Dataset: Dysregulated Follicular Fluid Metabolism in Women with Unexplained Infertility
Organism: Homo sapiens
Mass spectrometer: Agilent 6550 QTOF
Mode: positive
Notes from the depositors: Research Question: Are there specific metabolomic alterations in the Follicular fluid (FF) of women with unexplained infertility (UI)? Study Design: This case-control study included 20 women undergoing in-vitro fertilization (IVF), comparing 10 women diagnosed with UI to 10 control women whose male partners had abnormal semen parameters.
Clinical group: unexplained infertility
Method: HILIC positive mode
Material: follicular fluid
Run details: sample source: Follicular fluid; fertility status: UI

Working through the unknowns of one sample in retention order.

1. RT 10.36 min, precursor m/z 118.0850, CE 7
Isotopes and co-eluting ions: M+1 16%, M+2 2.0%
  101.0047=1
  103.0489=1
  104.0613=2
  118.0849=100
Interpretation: The ion is C5H12NO2+. A better scan would help confirm this.

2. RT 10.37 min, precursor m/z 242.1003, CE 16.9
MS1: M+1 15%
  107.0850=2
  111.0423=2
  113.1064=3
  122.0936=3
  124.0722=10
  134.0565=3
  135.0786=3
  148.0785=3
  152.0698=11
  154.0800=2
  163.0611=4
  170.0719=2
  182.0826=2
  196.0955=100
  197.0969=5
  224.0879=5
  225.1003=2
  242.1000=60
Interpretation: Best ion formula, uncertain: C11H16NO5+.
Annotated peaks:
152.0698 C8H10NO2+ (loss of C3H6O3)
196.0955 C10H14NO3+ (loss of CH2O2)
242.1000 precursor

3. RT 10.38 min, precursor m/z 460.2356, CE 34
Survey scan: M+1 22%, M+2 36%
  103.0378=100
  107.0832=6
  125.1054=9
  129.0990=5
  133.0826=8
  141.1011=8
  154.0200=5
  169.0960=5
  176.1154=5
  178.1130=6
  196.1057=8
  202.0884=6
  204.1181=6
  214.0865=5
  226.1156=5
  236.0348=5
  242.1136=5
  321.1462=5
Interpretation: By mass alone: 141.1011 C7H13N2O+, 103.0378 C4H7O3+. Formula: undetermined. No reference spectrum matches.

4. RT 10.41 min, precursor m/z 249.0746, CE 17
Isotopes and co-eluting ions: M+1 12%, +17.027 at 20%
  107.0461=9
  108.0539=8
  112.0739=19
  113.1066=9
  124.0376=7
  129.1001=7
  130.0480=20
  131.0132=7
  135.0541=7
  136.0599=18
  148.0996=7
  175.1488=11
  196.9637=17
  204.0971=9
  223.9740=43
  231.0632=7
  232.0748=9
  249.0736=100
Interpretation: Neutral losses: H2O to 231.0632. By mass alone: 124.0376 C6H6NO2+, 113.1066 C6H13N2+. Formula: undetermined. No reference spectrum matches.

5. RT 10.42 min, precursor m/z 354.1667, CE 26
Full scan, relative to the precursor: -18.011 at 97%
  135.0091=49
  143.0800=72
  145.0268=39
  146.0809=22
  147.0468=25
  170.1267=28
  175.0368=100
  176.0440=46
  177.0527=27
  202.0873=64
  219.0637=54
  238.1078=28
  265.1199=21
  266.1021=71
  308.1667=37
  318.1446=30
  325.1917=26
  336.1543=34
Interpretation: Neutral losses: H2O to 336.1543, 2 H2O to 318.1446. By mass alone: 170.1267 C8H16N3O+, 143.0800 C6H11N2O2+. Formula candidates: C16H25ClN5O2+ (57% of fragment height). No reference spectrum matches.

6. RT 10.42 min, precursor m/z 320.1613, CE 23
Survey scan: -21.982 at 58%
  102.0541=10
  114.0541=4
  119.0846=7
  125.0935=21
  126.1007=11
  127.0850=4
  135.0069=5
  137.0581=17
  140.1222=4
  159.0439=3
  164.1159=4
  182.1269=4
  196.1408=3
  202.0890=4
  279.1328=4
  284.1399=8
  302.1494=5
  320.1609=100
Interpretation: Neutral losses: H2O to 302.1494, 2 H2O to 284.1399. By mass alone: 127.0850 C6H11N2O+, 119.0846 C9H11+, 114.0541 C5H8NO2+, 102.0541 C4H8NO2+. Formula: undetermined. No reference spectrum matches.

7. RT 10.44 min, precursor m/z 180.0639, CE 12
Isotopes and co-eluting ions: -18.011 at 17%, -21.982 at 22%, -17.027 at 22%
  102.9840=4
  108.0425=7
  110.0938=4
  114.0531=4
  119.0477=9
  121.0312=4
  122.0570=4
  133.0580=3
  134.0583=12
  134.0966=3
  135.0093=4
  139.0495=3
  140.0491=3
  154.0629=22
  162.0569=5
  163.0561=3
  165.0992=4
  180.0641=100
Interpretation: Neutral losses: CH2O2 to 134.0583. By mass alone: 134.0583 C8H8NO+, 119.0477 C8H7O+. Formula: undetermined. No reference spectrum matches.

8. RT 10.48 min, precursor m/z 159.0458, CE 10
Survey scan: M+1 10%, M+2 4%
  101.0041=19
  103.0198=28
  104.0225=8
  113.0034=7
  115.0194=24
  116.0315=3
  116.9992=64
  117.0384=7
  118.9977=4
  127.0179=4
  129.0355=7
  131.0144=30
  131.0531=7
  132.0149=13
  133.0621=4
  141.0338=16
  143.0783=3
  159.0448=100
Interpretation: Neutral losses: H2O to 141.0338, C2H4 to 131.0144, C3H6 to 116.9992, C2H6O to 113.0034. Formula: undetermined. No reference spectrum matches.

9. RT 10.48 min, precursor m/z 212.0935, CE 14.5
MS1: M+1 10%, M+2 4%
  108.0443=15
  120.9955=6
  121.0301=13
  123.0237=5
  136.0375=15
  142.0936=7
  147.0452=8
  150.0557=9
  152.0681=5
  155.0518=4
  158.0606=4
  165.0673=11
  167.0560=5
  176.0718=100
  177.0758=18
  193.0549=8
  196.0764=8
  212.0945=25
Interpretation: Neutral losses: 2 H2O to 176.0718, C3H9NO2 to 121.0301. Formula candidates: C7H18NO4S+ (16% of fragment height). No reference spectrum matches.

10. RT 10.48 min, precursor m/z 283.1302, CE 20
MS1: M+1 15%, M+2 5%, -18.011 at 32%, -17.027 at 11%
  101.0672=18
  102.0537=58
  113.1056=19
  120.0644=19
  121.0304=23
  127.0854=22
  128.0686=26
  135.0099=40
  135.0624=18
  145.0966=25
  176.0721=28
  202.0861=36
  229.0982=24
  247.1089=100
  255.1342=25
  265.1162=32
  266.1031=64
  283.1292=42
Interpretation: Ion C10H23N2O5S+, likely [M+H]+ of C10H22N2O5S; structure open.
Annotated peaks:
102.0537 C4H8NO2+ (loss of C6H15NO3S)
113.1056 C6H13N2+ (loss of C4H10O5S)
120.0644 C4H10NO3+ (loss of C6H13NO2S)
121.0304 C4H9O2S+ (loss of C6H14N2O3)
127.0854 C6H11N2O+ (loss of C4H12O4S)
128.0686 C6H10NO2+ (loss of C4H13NO3S)
135.0099 C4H7O3S+ (loss of C6H16N2O2)
145.0966 C6H13N2O2+ (loss of C4H10O3S)
176.0721 C7H14NO2S+ (loss of C3H9NO3)
229.0982 C10H17N2O2S+ (loss of 3 H2O)
247.1089 C10H19N2O3S+ (loss of 2 H2O)
255.1342 C9H23N2O4S+ (loss of CO)
266.1031 C10H20NO5S+ (loss of NH3)
283.1292 precursor

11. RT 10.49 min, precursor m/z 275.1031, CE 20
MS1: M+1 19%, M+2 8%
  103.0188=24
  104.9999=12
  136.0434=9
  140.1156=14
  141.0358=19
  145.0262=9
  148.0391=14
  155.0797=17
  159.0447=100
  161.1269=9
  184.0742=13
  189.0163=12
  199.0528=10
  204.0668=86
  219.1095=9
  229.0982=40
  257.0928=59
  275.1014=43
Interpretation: Neutral losses: H2O to 257.0928, CH2O2 to 229.0982. By mass alone: 161.1269 C7H17N2O2+, 155.0797 C7H11N2O2+. Formula: undetermined. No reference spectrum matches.

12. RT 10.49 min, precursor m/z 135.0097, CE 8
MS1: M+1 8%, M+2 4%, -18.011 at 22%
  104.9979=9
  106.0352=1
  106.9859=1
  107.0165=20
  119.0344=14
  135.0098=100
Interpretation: Neutral losses: CH2O to 104.9979. Formula: undetermined. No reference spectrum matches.

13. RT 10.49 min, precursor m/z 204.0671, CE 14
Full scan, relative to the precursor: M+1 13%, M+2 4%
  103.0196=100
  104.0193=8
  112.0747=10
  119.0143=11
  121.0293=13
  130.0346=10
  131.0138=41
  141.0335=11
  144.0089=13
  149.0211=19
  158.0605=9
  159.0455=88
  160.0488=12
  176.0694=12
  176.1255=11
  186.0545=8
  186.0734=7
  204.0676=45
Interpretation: Neutral losses: CH3NO to 159.0455. By mass alone: 112.0747 C6H10NO+. Formula: undetermined. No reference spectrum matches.

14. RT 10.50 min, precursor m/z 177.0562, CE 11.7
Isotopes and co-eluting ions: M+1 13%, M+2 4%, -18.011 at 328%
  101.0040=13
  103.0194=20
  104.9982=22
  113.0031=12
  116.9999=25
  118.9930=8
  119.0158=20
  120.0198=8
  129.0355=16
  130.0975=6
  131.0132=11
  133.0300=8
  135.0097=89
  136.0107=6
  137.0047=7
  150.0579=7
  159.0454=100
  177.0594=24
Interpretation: Probably not a sample metabolite as such: aluminium adduct ion, AlC5H12NO4+.

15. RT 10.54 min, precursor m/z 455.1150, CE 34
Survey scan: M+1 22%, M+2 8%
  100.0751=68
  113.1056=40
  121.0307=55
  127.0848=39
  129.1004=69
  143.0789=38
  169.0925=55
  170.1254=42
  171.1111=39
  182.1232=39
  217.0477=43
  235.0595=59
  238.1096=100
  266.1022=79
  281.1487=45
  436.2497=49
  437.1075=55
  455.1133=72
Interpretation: By mass alone: 171.1111 C8H15N2O2+, 100.0751 C5H10NO+. Formula: undetermined. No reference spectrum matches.

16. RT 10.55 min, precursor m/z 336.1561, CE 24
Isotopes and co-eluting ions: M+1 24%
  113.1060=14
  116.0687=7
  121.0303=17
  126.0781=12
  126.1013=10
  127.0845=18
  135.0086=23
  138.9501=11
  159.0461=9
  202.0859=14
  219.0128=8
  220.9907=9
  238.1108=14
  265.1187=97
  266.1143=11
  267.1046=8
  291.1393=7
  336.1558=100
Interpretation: By mass alone: 126.1013 C6H12N3+, 113.1060 C6H13N2+. Formula: undetermined. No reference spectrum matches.

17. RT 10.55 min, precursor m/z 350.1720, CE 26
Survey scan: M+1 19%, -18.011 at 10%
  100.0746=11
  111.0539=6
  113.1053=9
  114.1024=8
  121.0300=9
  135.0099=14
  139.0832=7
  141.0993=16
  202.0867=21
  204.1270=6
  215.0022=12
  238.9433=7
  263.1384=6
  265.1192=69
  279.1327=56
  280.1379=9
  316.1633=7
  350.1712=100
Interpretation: By mass alone: 111.0539 C5H7N2O+, 100.0746 C5H10NO+. Formula: undetermined. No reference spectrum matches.

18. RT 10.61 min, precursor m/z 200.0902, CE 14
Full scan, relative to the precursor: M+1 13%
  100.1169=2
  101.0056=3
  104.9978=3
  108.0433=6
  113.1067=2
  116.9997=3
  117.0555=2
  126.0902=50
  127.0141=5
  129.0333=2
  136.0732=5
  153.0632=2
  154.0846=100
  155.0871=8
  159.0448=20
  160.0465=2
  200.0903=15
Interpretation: Best ion formula, uncertain: C9H14NO4+. This spectrum alone may not be enough to confirm it.
Annotated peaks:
108.0433 C6H6NO+ (loss of C3H8O3)
126.0902 C7H12NO+ (loss of C2H2O3)
154.0846 C8H12NO2+ (loss of CH2O2)
200.0903 precursor

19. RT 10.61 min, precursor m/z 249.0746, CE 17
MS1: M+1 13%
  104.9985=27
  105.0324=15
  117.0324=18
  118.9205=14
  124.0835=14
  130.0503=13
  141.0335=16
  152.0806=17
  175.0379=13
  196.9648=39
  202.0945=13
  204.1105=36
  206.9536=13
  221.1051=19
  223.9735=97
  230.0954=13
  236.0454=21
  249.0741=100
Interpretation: Neutral losses: C5H8O4 to 117.0324. By mass alone: 152.0806 C7H10N3O+. Formula: undetermined. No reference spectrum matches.

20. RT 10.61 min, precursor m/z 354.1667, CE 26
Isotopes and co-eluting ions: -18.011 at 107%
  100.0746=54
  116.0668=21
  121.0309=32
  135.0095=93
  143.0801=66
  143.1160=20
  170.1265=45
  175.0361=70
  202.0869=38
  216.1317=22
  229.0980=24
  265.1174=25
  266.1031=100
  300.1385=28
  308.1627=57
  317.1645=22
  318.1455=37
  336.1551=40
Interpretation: Neutral losses: H2O to 336.1551, 2 H2O to 318.1455. By mass alone: 143.1160 C7H15N2O+, 143.0801 C6H11N2O2+, 100.0746 C5H10NO+. Formula: undetermined. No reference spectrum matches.

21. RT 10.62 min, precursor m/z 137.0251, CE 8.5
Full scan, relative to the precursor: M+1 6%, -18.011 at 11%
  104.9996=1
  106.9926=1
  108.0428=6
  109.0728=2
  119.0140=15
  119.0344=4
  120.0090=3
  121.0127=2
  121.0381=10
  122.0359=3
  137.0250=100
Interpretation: Neutral losses: H2O to 119.0140. Formula: undetermined. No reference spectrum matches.

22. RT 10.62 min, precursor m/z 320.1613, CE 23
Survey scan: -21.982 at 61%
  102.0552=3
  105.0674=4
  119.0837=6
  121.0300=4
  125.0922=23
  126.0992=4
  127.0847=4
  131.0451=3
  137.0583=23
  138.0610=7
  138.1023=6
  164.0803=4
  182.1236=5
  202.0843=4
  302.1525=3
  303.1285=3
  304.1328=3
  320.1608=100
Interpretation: By mass alone: 137.0583 C8H9O2+. Formula: undetermined. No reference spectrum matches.

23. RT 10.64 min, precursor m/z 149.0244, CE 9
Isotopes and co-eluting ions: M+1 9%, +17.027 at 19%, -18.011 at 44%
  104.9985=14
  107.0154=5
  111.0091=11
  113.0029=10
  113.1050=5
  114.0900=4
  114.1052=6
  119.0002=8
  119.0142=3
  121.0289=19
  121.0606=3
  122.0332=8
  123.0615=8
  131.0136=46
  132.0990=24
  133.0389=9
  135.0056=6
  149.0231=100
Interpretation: Neutral losses: H2O to 131.0136, CO to 121.0289, 2 H2O to 113.0029. Formula: undetermined. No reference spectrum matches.

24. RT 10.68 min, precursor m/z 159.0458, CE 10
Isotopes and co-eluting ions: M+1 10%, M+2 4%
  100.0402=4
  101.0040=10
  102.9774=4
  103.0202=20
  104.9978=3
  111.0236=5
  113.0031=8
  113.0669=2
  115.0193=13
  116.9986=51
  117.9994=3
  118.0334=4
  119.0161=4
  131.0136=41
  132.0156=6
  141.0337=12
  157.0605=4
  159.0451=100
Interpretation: Best ion formula, uncertain: C7H11O2S+. Possibly formed in the source.
Annotated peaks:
101.0040 C4H5OS+ (loss of C3H6O)
103.0202 C4H7OS+ (loss of C3H4O)
115.0193 C5H7OS+ (loss of C2H4O)
116.9986 C4H5O2S+ (loss of C3H6)
159.0451 precursor

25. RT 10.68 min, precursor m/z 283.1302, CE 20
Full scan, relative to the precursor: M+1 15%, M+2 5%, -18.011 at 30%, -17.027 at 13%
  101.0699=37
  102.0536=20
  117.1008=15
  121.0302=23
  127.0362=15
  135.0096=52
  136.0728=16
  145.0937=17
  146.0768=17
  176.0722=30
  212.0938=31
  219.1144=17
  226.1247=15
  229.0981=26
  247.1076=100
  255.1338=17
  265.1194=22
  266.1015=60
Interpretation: Ion C10H23N2O5S+, likely [M+H]+ of C10H22N2O5S; structure open.
Annotated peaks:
101.0699 C4H9N2O+ (loss of C6H14O4S)
102.0536 C4H8NO2+ (loss of C6H15NO3S)
117.1008 C5H13N2O+ (loss of C5H10O4S)
121.0302 C4H9O2S+ (loss of C6H14N2O3)
135.0096 C4H7O3S+ (loss of C6H16N2O2)
176.0722 C7H14NO2S+ (loss of C3H9NO3)
212.0938 C7H18NO4S+ (loss of C3H5NO)
219.1144 C9H19N2O2S+ (loss of CH2O2 + H2O)
229.0981 C10H17N2O2S+ (loss of 3 H2O)
247.1076 C10H19N2O3S+ (loss of 2 H2O)
255.1338 C9H23N2O4S+ (loss of CO)
265.1194 C10H21N2O4S+ (loss of H2O)
